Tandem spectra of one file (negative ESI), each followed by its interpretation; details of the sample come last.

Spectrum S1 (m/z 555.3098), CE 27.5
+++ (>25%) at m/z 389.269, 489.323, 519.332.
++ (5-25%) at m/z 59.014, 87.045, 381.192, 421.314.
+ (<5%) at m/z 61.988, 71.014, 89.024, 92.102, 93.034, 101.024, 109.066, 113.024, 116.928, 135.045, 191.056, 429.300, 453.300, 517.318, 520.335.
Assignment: Neutral losses: HCl to 519.332. Low-mass fragments fit 87.045 C4H7O2-, 59.014 C2H3O2-.

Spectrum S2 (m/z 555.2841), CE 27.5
+++ (>25%) at m/z 80.965 [HO3S-], 555.285 [precursor].
++ (5-25%) at m/z 78.986 [CH3O2S-], 79.957, 94.980 [CH3O3S-], 152.986 [C3H5O5S-], 164.986 [C4H5O5S-], 225.007 [C6H9O7S-].
+ (<5%) at m/z 71.013 [C3H3O2-], 85.029 [C4H5O2-], 87.009 [C3H3O3-], 93.034, 101.025, 106.981 [C2H3O3S-], 122.976, 125.024, 134.975, 148.991 [C4H5O4S-], 255.234, 299.043, 460.112, 495.606.
Assignment: Tentatively the lipid SQMG 16:0 (C25H48O11S, [M-H]-).

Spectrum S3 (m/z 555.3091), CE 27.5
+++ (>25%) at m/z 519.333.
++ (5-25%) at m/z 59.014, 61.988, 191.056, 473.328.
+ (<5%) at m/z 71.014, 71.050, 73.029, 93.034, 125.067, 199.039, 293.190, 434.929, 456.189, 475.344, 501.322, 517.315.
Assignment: Neutral losses: HCl to 519.333. Low-mass fragments fit 59.014 C2H3O2-.

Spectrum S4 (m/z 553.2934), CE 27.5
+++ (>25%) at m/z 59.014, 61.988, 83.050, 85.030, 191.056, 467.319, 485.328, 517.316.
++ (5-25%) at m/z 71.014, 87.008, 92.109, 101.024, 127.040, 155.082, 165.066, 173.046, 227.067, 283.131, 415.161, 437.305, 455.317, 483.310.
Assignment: Low-mass fragments fit 173.046 C7H9O5-, 155.082 C7H11N2O2-, 127.040 C6H7O3-, 101.024 C4H5O3-, 87.008 C3H3O3-, 85.030 C4H5O2-, 83.050 C5H7O-, 71.014 C3H3O2-, 59.014 C2H3O2-.

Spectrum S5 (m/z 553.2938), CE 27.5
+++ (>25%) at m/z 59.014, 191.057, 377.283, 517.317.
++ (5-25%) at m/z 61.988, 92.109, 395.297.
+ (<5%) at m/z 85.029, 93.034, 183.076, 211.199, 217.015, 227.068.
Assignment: Neutral losses: HCl to 517.317. Low-mass fragments fit 59.014 C2H3O2-.

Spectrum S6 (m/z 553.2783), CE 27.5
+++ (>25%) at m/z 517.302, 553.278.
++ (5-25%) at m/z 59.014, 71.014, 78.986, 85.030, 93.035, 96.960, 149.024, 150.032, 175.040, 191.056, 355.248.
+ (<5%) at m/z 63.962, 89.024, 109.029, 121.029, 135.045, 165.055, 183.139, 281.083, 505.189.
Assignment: Neutral losses: HCl to 517.302. Low-mass fragments fit 93.035 C6H5O-, 85.030 C4H5O2-, 71.014 C3H3O2-, 59.014 C2H3O2-.

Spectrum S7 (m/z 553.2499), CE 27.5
+++ (>25%) at m/z 59.014 [C2H3O2-], 71.014 [C3H3O2-], 89.024 [C3H5O3-], 101.024 [C4H5O3-], 183.139 [C11H19O2-], 343.125 [C12H23O11-], 553.251 [precursor].
++ (5-25%) at m/z 73.029 [C3H5O2-], 85.029 [C4H5O2-], 93.034 [C6H5O-], 113.024 [C5H5O3-], 119.035 [C4H7O4-], 165.128 [C11H17O-], 181.072 [C6H13O6-], 191.056 [C7H11O6-], 197.154 [C12H21O2-], 227.129 [C12H19O4-].
+ (<5%) at m/z 57.034 [C3H5O-], 87.009 [C3H3O3-], 96.960, 135.045 [C8H7O2-], 163.061 [C6H11O5-].
Assignment: Ion C24H41O14-, likely [M-H]- of C24H42O14; structure open.

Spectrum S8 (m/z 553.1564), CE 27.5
+++ (>25%) at m/z 271.061 [C15H11O5-], 433.114 [C21H21O10- loss of C4H8O4].
++ (5-25%) at m/z 59.014 [C2H3O2-], 71.014 [C3H3O2-], 81.034 [C5H5O-], 93.034 [C6H5O-], 119.050 [C8H7O-], 121.029 [C7H5O2-], 125.024 [C6H5O3-], 145.029 [C9H5O2-], 157.066 [C11H9O-], 165.019 [C8H5O4-], 185.061 [C12H9O2-], 191.056 [C7H11O6-], 193.014 [C9H5O5-], 195.066 [C10H11O4-], 199.077 [C13H11O2-], 227.071 [C14H11O3-], 229.051 [C13H9O4-], 241.050 [C14H9O4-], 253.050 [C15H9O4-], 295.061 [C17H11O5-].
Assignment: Ion formula probably C25H29O14-.

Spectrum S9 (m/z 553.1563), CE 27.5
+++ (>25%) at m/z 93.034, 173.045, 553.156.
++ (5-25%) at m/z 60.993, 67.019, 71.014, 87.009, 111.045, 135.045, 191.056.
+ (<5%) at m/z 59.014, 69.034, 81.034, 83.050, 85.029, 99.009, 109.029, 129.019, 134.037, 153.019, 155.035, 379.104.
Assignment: Candidate ion formulas, none certain: C25H29O14- 0.70. If right, neutral C25H30O14, [M-H]-. Assuming C25H29O14-: main product ions: 191.056 C7H11O6-, 173.045 C7H9O5-, 153.019 C7H5O4-, 135.045 C8H7O2-, 111.045 C6H7O2-, 93.034 C6H5O-, 87.009 C3H3O3-, 71.014 C3H3O2-, 69.034 C4H5O-, 67.019 C4H3O-, 60.993 CHO3-, 59.014 C2H3O2-.

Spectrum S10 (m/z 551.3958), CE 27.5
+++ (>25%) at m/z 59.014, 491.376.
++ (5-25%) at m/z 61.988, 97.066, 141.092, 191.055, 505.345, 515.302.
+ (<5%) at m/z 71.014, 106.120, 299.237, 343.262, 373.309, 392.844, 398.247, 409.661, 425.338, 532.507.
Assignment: Neutral losses: C2H4O2 to 491.376. Low-mass fragments fit 141.092 C8H13O2-, 97.066 C6H9O-, 59.014 C2H3O2-.

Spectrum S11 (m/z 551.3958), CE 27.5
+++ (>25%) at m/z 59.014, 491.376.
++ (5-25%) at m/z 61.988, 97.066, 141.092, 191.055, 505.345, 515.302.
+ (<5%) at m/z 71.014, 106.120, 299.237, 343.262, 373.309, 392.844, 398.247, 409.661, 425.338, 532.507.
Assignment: Neutral losses: C2H4O2 to 491.376. Low-mass fragments fit 141.092 C8H13O2-, 97.066 C6H9O-, 59.014 C2H3O2-.

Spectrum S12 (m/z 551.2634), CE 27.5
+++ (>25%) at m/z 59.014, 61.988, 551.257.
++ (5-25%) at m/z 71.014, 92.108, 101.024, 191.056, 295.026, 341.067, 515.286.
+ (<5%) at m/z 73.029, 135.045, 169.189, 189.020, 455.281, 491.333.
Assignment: Neutral losses: HCl to 515.286. Low-mass fragments fit 101.024 C4H5O3-, 71.014 C3H3O2-, 59.014 C2H3O2-.

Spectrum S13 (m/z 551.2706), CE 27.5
+++ (>25%) at m/z 59.014 [C2H3O2-], 507.281 [C24H43O11- loss of CO2].
++ (5-25%) at m/z 71.014 [C3H3O2-], 73.029 [C3H5O2-], 85.029 [C4H5O2-], 101.024 [C4H5O3-], 108.022 [C6H4O2-•], 109.030 [C6H5O2-], 113.024 [C5H5O3-], 152.011 [C7H4O4-•], 191.056 [C7H11O6-].
+ (<5%) at m/z 82.954, 83.014, 89.024 [C3H5O3-], 99.009, 121.030, 135.045, 161.024, 177.019, 285.039, 465.270, 489.269.
Assignment: Ion C25H43O13-, likely [M-H]- of C25H44O13; structure open.

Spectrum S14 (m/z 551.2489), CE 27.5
+++ (>25%) at m/z 59.014 [C2H3O2-].
++ (5-25%) at m/z 61.988, 148.053 [C9H8O2-•], 163.076 [C10H11O2-], 191.056 [C7H11O6-], 515.299, 551.247 [precursor].
+ (<5%) at m/z 51.080, 71.013, 92.103, 93.035, 109.029, 113.872, 125.059, 139.113, 183.103, 252.307, 453.301, 505.348.
Assignment: Ion formula probably C28H39O11-.

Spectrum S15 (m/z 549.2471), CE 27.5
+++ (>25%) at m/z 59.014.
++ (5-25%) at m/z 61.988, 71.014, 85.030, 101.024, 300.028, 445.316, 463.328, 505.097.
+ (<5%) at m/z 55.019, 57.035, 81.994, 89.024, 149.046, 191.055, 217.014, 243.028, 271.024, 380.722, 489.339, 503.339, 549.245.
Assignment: Low-mass fragments fit 101.024 C4H5O3-, 85.030 C4H5O2-, 71.014 C3H3O2-, 59.014 C2H3O2-.

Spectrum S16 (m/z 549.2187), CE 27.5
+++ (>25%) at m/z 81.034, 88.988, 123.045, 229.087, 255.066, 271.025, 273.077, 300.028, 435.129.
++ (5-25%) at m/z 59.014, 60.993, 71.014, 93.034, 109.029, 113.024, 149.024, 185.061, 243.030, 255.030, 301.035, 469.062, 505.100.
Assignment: Candidate ion formulas, none certain: C24H37O14- 0.77. If right, neutral C23H36O12, [M+HCOO]-. Assuming C24H37O14-: fragments: 435.129 C21H23O10-, 301.035 C15H9O7-, 273.077 C15H13O5-, 255.066 C15H11O4-, 243.030 C13H7O5-, 229.087 C14H13O3-, 185.061 C12H9O2-, 149.024 C8H5O3-, 123.045 C7H7O2-, 113.024 C5H5O3-, 109.029 C6H5O2-, 93.034 C6H5O-, 88.988 C2HO4-, 81.034 C5H5O-, 71.014 C3H3O2-, 60.993 CHO3-, 59.014 C2H3O2-.

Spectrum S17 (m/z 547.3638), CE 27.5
+++ (>25%) at m/z 487.343 [C30H47O5- loss of C2H4O2].
+ (<5%) at m/z 59.014, 488.345.
Assignment: [M+CH3COO]- of C30H48O5; a weak lead is euscaphic acid, CC1CCC2(C(=O)O)CCC3(C)C(=CCC4C5(C)CC(O)C(O)C(C)(C)C5CCC43C)C2C1(C)O or something close to it. Likely class: Prenol lipids.
Ranked candidates for C30H48O5 [M+CH3COO]-: euscaphic acid, CC1CCC2(C(=O)O)CCC3(C)C(=CCC4C5(C)CC(O)C(O)C(C)(C)C5CCC43C)C2C1(C)O (36%); uncaric acid, CC1CCC2(C(=O)O)CCC3(C)C(=CCC4C5(C)CCC(O)C(C)(C)C5C(O)CC43C)C2C1(C)O (9%); other (55%)

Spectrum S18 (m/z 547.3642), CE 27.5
+++ (>25%) at m/z 487.343 [C30H47O5- loss of C2H4O2].
++ (5-25%) at m/z 59.014 [C2H3O2-], 191.056 [C7H11O6-].
+ (<5%) at m/z 61.988, 70.912, 93.035, 155.994, 169.937, 188.158, 407.049, 469.283, 483.308, 488.346, 501.326, 538.761.
Assignment: [M+CH3COO]- of C30H48O5; a weak lead is euscaphic acid, CC1CCC2(C(=O)O)CCC3(C)C(=CCC4C5(C)CC(O)C(O)C(C)(C)C5CCC43C)C2C1(C)O or something close to it. Likely class: Prenol lipids.
Ranked candidates for C30H48O5 [M+CH3COO]-: euscaphic acid, CC1CCC2(C(=O)O)CCC3(C)C(=CCC4C5(C)CC(O)C(O)C(C)(C)C5CCC43C)C2C1(C)O (36%); uncaric acid, CC1CCC2(C(=O)O)CCC3(C)C(=CCC4C5(C)CCC(O)C(C)(C)C5C(O)CC43C)C2C1(C)O (9%); other (55%)

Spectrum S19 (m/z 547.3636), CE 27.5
+++ (>25%) at m/z 487.343 [C30H47O5- loss of C2H4O2].
++ (5-25%) at m/z 59.014 [C2H3O2-].
+ (<5%) at m/z 61.988, 488.348, 501.322.
Assignment: [M+CH3COO]- of C30H48O5; a weak lead is euscaphic acid, CC1CCC2(C(=O)O)CCC3(C)C(=CCC4C5(C)CC(O)C(O)C(C)(C)C5CCC43C)C2C1(C)O or something close to it. Likely class: Prenol lipids.
Ranked candidates for C30H48O5 [M+CH3COO]-: euscaphic acid, CC1CCC2(C(=O)O)CCC3(C)C(=CCC4C5(C)CC(O)C(O)C(C)(C)C5CCC43C)C2C1(C)O (36%); uncaric acid, CC1CCC2(C(=O)O)CCC3(C)C(=CCC4C5(C)CCC(O)C(C)(C)C5C(O)CC43C)C2C1(C)O (9%); other (55%)

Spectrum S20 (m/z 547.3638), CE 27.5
+++ (>25%) at m/z 487.343 [C30H47O5- loss of C2H4O2].
++ (5-25%) at m/z 423.327 [C29H43O2- loss of C3H8O5], 469.333 [C30H45O4- loss of C2H6O3].
+ (<5%) at m/z 58.006, 59.014 [C2H3O2-], 61.988, 377.285, 393.319, 425.343, 439.323, 441.336 [C29H45O3- loss of C3H6O4], 457.335, 467.316, 488.346.
Assignment: [M+CH3COO]- of C30H48O5; a weak lead is euscaphic acid, CC1CCC2(C(=O)O)CCC3(C)C(=CCC4C5(C)CC(O)C(O)C(C)(C)C5CCC43C)C2C1(C)O or something close to it. Likely class: Prenol lipids.
Ranked candidates for C30H48O5 [M+CH3COO]-: euscaphic acid, CC1CCC2(C(=O)O)CCC3(C)C(=CCC4C5(C)CC(O)C(O)C(C)(C)C5CCC43C)C2C1(C)O (35%); uncaric acid, CC1CCC2(C(=O)O)CCC3(C)C(=CCC4C5(C)CCC(O)C(C)(C)C5C(O)CC43C)C2C1(C)O (9%); other (56%)

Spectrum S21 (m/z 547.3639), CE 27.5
+++ (>25%) at m/z 487.343 [C30H47O5- loss of C2H4O2].
++ (5-25%) at m/z 59.014 [C2H3O2-].
+ (<5%) at m/z 488.347.
Assignment: [M+CH3COO]- of C30H48O5; a weak lead is euscaphic acid, CC1CCC2(C(=O)O)CCC3(C)C(=CCC4C5(C)CC(O)C(O)C(C)(C)C5CCC43C)C2C1(C)O or something close to it.
Ranked candidates for C30H48O5 [M+CH3COO]-: euscaphic acid, CC1CCC2(C(=O)O)CCC3(C)C(=CCC4C5(C)CC(O)C(O)C(C)(C)C5CCC43C)C2C1(C)O (36%); uncaric acid, CC1CCC2(C(=O)O)CCC3(C)C(=CCC4C5(C)CCC(O)C(C)(C)C5C(O)CC43C)C2C1(C)O (9%); other (55%)

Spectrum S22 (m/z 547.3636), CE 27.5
+++ (>25%) at m/z 487.343 [C30H47O5- loss of C2H4O2].
++ (5-25%) at m/z 469.332 [C30H45O4- loss of C2H6O3].
+ (<5%) at m/z 59.014, 71.050, 488.346.
Assignment: [M+CH3COO]- of C30H48O5; a weak lead is euscaphic acid, CC1CCC2(C(=O)O)CCC3(C)C(=CCC4C5(C)CC(O)C(O)C(C)(C)C5CCC43C)C2C1(C)O or something close to it. Likely class: Prenol lipids.
Ranked candidates for C30H48O5 [M+CH3COO]-: euscaphic acid, CC1CCC2(C(=O)O)CCC3(C)C(=CCC4C5(C)CC(O)C(O)C(C)(C)C5CCC43C)C2C1(C)O (36%); uncaric acid, CC1CCC2(C(=O)O)CCC3(C)C(=CCC4C5(C)CCC(O)C(C)(C)C5C(O)CC43C)C2C1(C)O (9%); other (55%)

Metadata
Organism listed for the study: Nerium oleander
Acquired on: Q Exactive
Title: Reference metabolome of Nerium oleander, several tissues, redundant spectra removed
